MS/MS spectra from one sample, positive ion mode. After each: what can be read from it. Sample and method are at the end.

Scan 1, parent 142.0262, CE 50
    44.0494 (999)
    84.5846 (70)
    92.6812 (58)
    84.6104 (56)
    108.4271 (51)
[M+H]+ of C2H8NO4P; best candidate, uncertain: Ethanolamine phosphate, NCCOP(=O)(O)O. This scan alone may not settle the call. Retention time: 13.1 min.
Annotated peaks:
  m/z 44.0494 C2H6N+ loss of H3PO4
Structure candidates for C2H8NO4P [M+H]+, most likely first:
  66% Ethanolamine phosphate, NCCOP(=O)(O)O
  34% other

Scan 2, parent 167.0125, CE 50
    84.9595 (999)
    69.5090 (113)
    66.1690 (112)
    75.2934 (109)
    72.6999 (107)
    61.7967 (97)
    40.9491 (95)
Reads as inorganic or metal-containing ion. This scan alone may not settle the call. Retention time: 13.2 min.

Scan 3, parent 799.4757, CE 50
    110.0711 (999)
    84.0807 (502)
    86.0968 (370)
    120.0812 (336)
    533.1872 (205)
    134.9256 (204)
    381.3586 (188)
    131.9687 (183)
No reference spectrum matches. No confident formula. Low-mass fragments fit 110.0711 C5H8N3+, 86.0968 C5H12N+, 84.0807 C5H10N+. The spectrum may be mixed. Retention time: 13.1 min.

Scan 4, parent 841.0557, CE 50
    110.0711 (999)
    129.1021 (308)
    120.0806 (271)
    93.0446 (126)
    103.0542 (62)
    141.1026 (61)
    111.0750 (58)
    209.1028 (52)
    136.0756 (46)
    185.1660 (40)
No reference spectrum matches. No confident formula. Low-mass fragments fit 141.1026 C7H13N2O+, 129.1021 C6H13N2O+, 120.0806 C8H10N+, 110.0711 C5H8N3+, 103.0542 C8H7+, 93.0446 C5H5N2+. The spectrum may be mixed. Retention time: 13.2 min.

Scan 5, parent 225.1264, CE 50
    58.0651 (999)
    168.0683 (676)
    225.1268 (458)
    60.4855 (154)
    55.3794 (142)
Ion formula C8H21N2O3S+; adduct and structure open. Likely class: Organic sulfonic acids and derivatives. Retention time: 13.2 min.
Annotated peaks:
  m/z 225.1268 C8H21N2O3S+ precursor
  m/z 168.0683 C5H14NO3S+ loss of C3H7N
  m/z 58.0651 C3H8N+
Structure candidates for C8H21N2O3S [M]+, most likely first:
  30% 3-aminopropyl-dimethyl-(3-sulfopropyl)azanium, C[N+](C)(CCCN)CCCS(=O)(=O)O
  70% other

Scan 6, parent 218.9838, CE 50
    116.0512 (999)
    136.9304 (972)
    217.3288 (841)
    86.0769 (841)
Reads as inorganic or metal-containing ion. This scan alone may not settle the call. Retention time: 13.1 min.

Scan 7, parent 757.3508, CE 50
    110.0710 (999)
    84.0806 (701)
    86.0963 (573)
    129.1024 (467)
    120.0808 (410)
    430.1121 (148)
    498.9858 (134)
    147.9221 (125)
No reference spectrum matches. No confident formula. Low-mass fragments fit 129.1024 C6H13N2O+, 120.0808 C8H10N+, 110.0710 C5H8N3+, 86.0963 C5H12N+, 84.0806 C5H10N+. The spectrum may be mixed. Retention time: 13.1 min.

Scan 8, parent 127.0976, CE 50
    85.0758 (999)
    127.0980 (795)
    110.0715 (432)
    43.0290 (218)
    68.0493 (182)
Likely formula C5H10N4 ([M+H]+, ion C5H11N4+). Likely class: Organonitrogen compounds. Retention time: 13.2 min.
Annotated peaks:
  m/z 127.0980 C5H11N4+ precursor
  m/z 110.0715 C5H8N3+ loss of NH3
  m/z 85.0758 C4H9N2+ loss of CH2N2
  m/z 68.0493 C4H6N+ loss of CH5N3
Structure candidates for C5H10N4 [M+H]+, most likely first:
  49% 2-(3-cyanopropyl)guanidine, N#CCCCN=C(N)N
  4% 5,6-dihydro-1H-pyridazine-2-carboximidamide, N=C(N)N1C=CCCN1
  47% other

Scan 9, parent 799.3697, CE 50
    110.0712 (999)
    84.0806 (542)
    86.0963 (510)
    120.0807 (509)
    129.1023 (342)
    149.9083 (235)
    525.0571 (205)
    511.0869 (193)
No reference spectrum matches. No confident formula. Low-mass fragments fit 129.1023 C6H13N2O+, 120.0807 C8H10N+, 110.0712 C5H8N3+, 86.0963 C5H12N+, 84.0806 C5H10N+. Retention time: 13.1 min.

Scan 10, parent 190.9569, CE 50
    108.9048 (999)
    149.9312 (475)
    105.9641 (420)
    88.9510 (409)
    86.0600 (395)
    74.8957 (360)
Reads as inorganic or metal-containing ion. Retention time: 13.1 min.

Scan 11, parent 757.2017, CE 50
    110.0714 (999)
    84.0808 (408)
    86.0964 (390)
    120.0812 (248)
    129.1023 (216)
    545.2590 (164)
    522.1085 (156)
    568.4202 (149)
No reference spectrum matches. No confident formula. Low-mass fragments fit 129.1023 C6H13N2O+, 110.0714 C5H8N3+, 86.0964 C5H12N+, 84.0808 C5H10N+. The spectrum may be mixed. Retention time: 13.1 min.

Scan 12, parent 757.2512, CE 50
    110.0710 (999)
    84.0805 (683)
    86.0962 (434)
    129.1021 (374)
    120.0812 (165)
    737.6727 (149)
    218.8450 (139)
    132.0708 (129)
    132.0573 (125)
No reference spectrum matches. No confident formula. Low-mass fragments fit 129.1021 C6H13N2O+, 110.0710 C5H8N3+, 86.0962 C5H12N+, 84.0805 C5H10N+. The spectrum may be mixed. Retention time: 13.1 min.

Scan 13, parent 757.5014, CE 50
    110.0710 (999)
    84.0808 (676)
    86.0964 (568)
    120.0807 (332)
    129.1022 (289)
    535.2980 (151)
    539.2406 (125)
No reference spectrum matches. No confident formula. Low-mass fragments fit 129.1022 C6H13N2O+, 120.0807 C8H10N+, 110.0710 C5H8N3+, 86.0964 C5H12N+, 84.0808 C5H10N+. The spectrum may be mixed. Retention time: 13.2 min.

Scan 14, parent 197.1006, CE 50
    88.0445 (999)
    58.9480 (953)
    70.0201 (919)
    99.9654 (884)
Ion formula C6H14N4NaO2+; adduct and structure open. This scan alone may not settle the call. Much of the strong signal is not assigned to this ion. Retention time: 13.2 min.

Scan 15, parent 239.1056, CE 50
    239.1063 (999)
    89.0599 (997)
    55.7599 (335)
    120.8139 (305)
Likely formula C8H18N2O4S ([M+H]+, ion C8H19N2O4S+). This scan alone may not settle the call. The spectrum may be mixed. Retention time: 13.1 min.
Annotated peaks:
  m/z 239.1063 C8H19N2O4S+ precursor
  m/z 89.0599 C4H9O2+
Structure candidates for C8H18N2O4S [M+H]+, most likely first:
  27% 4-(2-Hydroxyethyl)-1-piperazineethanesulfonic acid, O=S(=O)(O)CCN1CCN(CCO)CC1
  73% other

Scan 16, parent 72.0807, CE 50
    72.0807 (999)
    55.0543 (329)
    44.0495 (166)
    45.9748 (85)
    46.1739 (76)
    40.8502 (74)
Likely formula C4H9N ([M+H]+, ion C4H10N+). Retention time: 13.2 min.
Annotated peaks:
  m/z 72.0807 C4H10N+ precursor
  m/z 55.0543 C4H7+ loss of NH3
  m/z 44.0495 C2H6N+ loss of C2H4
Structure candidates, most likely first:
  6% Pyrrolidine, C1CCNC1 as [M+H]+
  4% 1-aminobutan-2-ol, CCC(O)CN as [M+H-H2O]+
  90% other

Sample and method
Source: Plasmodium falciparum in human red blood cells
Acquired on: Thermo Orbitrap Exploris 240
Dose: 41 µM
Time: 8 h
Strain: PfD7-GFP
Material: red blood cells
Health: infected
Sample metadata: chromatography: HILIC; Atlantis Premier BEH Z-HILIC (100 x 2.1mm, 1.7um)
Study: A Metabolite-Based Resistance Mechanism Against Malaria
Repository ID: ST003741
